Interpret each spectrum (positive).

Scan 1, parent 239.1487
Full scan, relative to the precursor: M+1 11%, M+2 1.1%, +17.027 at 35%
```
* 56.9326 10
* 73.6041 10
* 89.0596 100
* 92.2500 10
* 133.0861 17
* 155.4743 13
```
[M+H]+ of C10H22O6; best candidate, uncertain: pentaethylene glycol, OCCOCCOCCOCCOCCO. Retention 1.1 min. CE 50.
Assigned peaks: 133.0861 C6H13O3+ (C4H10O3 lost); 89.0596 C4H9O2+ (C6H14O4 lost)
Structure candidates for C10H22O6 [M+H]+, most likely first: pentaethylene glycol, OCCOCCOCCOCCOCCO (68%); none of these (32%)

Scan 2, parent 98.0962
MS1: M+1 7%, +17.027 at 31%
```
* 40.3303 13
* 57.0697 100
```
The ion is C6H12N+. This scan alone may not settle the call. Retention 1.1 min. CE 50.
Assigned peaks: 57.0697 C4H9+ (C2H3N lost)

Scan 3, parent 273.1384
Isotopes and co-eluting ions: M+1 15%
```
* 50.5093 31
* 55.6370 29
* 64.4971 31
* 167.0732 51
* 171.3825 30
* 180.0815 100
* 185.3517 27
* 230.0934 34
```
Best ion formula, uncertain: C19H17N2+. Some main peaks are unassigned, so the spectrum may be mixed. Retention 1.1 min. CE 50.

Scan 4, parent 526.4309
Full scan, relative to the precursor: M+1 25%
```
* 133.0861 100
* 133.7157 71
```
[M+NH4]+ of C27H56O8; a weak lead is CCCCCCCCCCCCCOCCOCCOCCOCCOCCOCCOCCO or something close to it. This scan alone may not settle the call. Retention 1.1 min. CE 50.
Structure candidates for C27H56O8 [M+NH4]+, most likely first: CCCCCCCCCCCCCOCCOCCOCCOCCOCCOCCOCCO (65%); CC(C)CCCCCCCCCCOCCOCCOCCOCCOCCOCCOCCO (3%); none of these (32%)

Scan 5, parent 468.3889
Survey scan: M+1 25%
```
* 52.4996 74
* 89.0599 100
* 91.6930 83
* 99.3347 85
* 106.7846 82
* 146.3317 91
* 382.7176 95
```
Best ion formula, uncertain: C24H54NO7+. This scan alone may not settle the call. Some main peaks are unassigned, so the spectrum may be mixed. Retention 1.1 min. CE 50.

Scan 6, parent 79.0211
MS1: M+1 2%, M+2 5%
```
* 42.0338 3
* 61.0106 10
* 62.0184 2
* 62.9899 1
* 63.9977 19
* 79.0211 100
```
[M+H]+ of C2H6OS, probably Dimethyl sulfoxide, C[S+](C)[O-]. Retention 1.1 min. CE 50.
Assigned peaks: 79.0211 precursor; 62.9899 CH3OS+ (CH4 lost); 61.0106 C2H5S+ (H2O lost)
Structure candidates for C2H6OS [M+H]+, most likely first: Dimethyl sulfoxide, C[S+](C)[O-] (77%); none of these (23%)

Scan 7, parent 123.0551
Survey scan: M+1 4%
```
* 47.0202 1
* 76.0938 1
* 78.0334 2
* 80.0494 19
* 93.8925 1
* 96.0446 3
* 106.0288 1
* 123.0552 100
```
Likely Nicotinamide, NC(=O)c1cccnc1 or a close isomer (C6H6N2O, [M+H]+). Retention 1.1 min. CE 50.
Assigned peaks: 123.0552 precursor; 106.0288 C6H4NO+ (NH3 lost); 96.0446 C5H6NO+ (HCN lost); 80.0494 C5H6N+ (HNCO lost); 78.0334 C5H4N+ (CH3NO lost)
Structure candidates for C6H6N2O [M+H]+, most likely first: Nicotinamide, NC(=O)c1cccnc1 (44%); none of these (56%)

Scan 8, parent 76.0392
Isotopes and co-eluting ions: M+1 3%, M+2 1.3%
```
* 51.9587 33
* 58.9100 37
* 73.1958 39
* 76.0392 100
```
Best ion formula, uncertain: C2H6NO2+. This scan alone may not settle the call. Some main peaks are unassigned, so the spectrum may be mixed. Retention 1.1 min. CE 50.

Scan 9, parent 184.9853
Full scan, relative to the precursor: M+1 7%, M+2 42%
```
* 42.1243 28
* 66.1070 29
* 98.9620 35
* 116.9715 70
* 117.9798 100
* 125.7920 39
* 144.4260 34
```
Reads as inorganic or metal-containing ion. This scan alone may not settle the call. Retention 1.1 min. CE 50.

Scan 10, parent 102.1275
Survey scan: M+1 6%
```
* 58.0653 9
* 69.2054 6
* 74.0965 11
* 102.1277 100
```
Ion C6H16N+, likely [M+H]+ of C6H15N; structure open. Retention 1.1 min. CE 50.
Assigned peaks: 102.1277 precursor; 74.0965 C4H12N+ (C2H4 lost); 58.0653 C3H8N+ (C3H8 lost)
Structure candidates for C6H15N [M+H]+, most likely first: Triethylamine, CCN(CC)CC (45%); none of these (55%)

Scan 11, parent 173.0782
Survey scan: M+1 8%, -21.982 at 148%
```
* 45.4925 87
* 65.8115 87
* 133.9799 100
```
Best ion formula, uncertain: C6H14NaO4+. Another ion of the same compound would help confirm this. Some main peaks are unassigned, so the spectrum may be mixed. Retention 1.1 min. CE 50.

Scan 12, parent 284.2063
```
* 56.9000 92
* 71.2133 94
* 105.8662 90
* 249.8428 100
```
Best ion formula, uncertain: C12H30NO6+. This scan alone may not settle the call. Some main peaks are unassigned, so the spectrum may be mixed. The spectrum may be mixed. Retention 1.2 min. CE 50.

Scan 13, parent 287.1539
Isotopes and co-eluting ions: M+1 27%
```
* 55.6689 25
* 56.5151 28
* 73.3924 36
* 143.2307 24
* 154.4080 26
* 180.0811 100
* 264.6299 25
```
Best ion formula, uncertain: C20H19N2+. This scan alone may not settle the call. Some main peaks are unassigned, so the spectrum may be mixed. Retention 1.2 min. CE 50.

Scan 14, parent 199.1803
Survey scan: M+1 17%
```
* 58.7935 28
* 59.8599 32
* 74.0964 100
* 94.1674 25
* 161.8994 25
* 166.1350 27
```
Ion C11H23N2O+, likely [M+H]+ of C11H22N2O; structure open. This scan alone may not settle the call. Retention 1.2 min. CE 50.
Assigned peaks: 74.0964 C4H12N+ (C7H11NO lost)
Structure candidates for C11H22N2O [M+H]+, most likely first: 3-cyclohexyl-1,1-diethylurea, CCN(CC)C(=O)NC1CCCCC1 (37%); none of these (63%)

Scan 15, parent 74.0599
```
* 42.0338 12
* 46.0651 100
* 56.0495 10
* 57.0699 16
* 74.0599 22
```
Ion C3H8NO+, likely [M+H]+ of C3H7NO; structure open. The spectrum may be mixed. Retention 1.2 min. CE 50.
Assigned peaks: 74.0599 precursor; 56.0495 C3H6N+ (H2O lost); 46.0651 C2H8N+ (CO lost); 42.0338 C2H4N+ (CH4O lost)
Structure candidates for C3H7NO [M+H]+, most likely first: Dimethylformamide, CN(C)C=O (49%); N-Methylacetamide, CNC(C)=O (11%); none of these (40%)

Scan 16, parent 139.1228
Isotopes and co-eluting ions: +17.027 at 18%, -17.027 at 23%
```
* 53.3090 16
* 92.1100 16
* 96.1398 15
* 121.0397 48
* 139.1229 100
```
The ion is C8H15N2+. This scan alone may not settle the call. Retention 1.2 min. CE 50.

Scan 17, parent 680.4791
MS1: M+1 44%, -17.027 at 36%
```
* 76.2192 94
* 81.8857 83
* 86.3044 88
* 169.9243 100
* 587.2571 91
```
Best ion formula, uncertain: C42H67NO4P+. Another ion of the same compound would help confirm this. Some main peaks are unassigned, so the spectrum may be mixed. Retention 1.2 min. CE 50.

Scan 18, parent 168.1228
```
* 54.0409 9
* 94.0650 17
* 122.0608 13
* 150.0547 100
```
Best ion formula, uncertain: C6H18NO4+. Some main peaks are unassigned, so the spectrum may be mixed. The spectrum may be mixed. Retention 1.2 min. CE 50.

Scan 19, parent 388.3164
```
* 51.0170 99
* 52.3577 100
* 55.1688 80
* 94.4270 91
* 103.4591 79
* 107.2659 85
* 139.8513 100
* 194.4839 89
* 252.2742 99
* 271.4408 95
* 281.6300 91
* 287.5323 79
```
Best ion formula, uncertain: C20H42N3O4+. Another ion of the same compound would help confirm this. Some main peaks are unassigned, so the spectrum may be mixed. The spectrum may be mixed. Retention 1.2 min. CE 50.

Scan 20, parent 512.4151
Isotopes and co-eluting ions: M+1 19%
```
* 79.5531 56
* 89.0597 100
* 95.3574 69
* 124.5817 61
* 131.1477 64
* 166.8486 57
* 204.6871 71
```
Best ion formula, uncertain: C26H58NO8+. Some main peaks are unassigned, so the spectrum may be mixed. Retention 1.2 min. CE 50.

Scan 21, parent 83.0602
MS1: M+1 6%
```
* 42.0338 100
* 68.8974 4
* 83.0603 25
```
The ion is C4H7N2+. This scan alone may not settle the call. Retention 1.2 min. CE 50.
Assigned peaks: 83.0603 precursor; 42.0338 C2H4N+ (C2H3N lost)

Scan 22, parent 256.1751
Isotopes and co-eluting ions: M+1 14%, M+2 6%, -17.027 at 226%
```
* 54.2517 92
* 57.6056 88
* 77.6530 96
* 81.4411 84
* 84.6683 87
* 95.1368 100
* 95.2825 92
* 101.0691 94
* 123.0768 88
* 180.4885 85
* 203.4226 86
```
The ion is C10H26NO6+. This scan alone may not settle the call. Some main peaks are unassigned, so the spectrum may be mixed. Retention 1.2 min. CE 50.

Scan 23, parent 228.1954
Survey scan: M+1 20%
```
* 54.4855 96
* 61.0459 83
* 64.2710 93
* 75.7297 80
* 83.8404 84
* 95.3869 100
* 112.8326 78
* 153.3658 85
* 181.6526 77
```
The ion is C13H26NO2+. This scan alone may not settle the call. Some main peaks are unassigned, so the spectrum may be mixed. Retention 1.2 min. CE 50.

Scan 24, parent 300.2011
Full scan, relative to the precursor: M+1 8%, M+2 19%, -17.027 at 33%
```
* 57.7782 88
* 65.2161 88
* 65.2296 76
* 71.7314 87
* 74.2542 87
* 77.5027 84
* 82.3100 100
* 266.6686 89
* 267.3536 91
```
The ion is C12H30NO7+. This scan alone may not settle the call. Some main peaks are unassigned, so the spectrum may be mixed. Retention 1.2 min. CE 50.

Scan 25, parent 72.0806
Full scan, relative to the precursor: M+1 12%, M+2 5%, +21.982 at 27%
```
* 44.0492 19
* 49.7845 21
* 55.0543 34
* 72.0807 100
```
Ion C4H10N+, likely [M+H]+ of C4H9N; structure open. Retention 1.2 min. CE 50.
Assigned peaks: 72.0807 precursor; 55.0543 C4H7+ (NH3 lost); 44.0492 C2H6N+ (C2H4 lost)
Structure candidates for C4H9N [M+H]+, most likely first: Pyrrolidine, C1CCNC1 (18%); butan-1-imine, CCCC=N (3%); none of these (79%)

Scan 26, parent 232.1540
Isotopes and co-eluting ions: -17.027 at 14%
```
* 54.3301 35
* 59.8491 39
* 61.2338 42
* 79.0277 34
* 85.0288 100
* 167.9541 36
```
The ion is C11H22NO4+. Some main peaks are unassigned, so the spectrum may be mixed. Retention 1.2 min. CE 50.

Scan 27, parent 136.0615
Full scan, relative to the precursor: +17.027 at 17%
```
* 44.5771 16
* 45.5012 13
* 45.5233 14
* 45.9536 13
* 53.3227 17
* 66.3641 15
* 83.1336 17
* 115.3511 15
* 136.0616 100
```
The ion is C5H6N5+. This scan alone may not settle the call. Some main peaks are unassigned, so the spectrum may be mixed. Retention 1.2 min. CE 50.

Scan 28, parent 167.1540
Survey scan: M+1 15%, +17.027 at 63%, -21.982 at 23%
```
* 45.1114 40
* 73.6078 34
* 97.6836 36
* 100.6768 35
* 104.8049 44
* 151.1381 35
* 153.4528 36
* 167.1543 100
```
Best ion formula, uncertain: C10H19N2+. This scan alone may not settle the call. Some main peaks are unassigned, so the spectrum may be mixed. Retention 1.2 min. CE 50.

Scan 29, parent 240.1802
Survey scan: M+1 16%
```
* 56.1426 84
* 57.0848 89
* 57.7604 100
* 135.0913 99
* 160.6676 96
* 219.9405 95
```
The ion is C10H26NO5+. This scan alone may not settle the call. Some main peaks are unassigned, so the spectrum may be mixed. Retention 1.2 min. CE 50.

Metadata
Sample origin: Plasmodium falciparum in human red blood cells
Mass spectrometer: Thermo Orbitrap Exploris 240
Strain: PfD7-GFP
Time: 12 h
Dose: 41 µM
Health: infected
Material: red blood cells
Run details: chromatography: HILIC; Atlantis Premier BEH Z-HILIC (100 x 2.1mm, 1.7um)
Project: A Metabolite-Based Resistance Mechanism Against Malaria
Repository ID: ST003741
